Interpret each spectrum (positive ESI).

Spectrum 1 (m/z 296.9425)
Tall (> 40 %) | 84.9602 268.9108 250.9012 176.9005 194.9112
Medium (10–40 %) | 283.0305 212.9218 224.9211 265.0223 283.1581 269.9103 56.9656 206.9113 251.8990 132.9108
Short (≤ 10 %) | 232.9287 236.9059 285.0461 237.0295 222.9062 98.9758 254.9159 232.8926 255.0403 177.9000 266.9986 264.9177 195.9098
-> Reads as inorganic or metal-containing ion. Retention 699 s. CE 40.

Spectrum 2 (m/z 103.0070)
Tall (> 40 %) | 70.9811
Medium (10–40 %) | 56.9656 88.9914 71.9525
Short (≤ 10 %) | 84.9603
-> Probably not a sample metabolite as such: calcium adduct ion, CaC2H7O2+. Retention 699 s. CE 40.

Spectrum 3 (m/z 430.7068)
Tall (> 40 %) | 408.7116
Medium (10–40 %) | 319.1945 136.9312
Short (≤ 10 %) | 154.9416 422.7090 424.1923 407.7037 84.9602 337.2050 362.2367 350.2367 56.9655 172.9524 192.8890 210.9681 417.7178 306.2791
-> Reads as inorganic or metal-containing ion. Retention 703 s. CE 40.

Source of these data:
Organism: Triticum aestivum
MS platform: Thermo Q Exactive HF-X Orbitrap
Material: grain
Method: positive polarity, C18
Extract: 80% methanol
Strain: Zhoumai 22
Run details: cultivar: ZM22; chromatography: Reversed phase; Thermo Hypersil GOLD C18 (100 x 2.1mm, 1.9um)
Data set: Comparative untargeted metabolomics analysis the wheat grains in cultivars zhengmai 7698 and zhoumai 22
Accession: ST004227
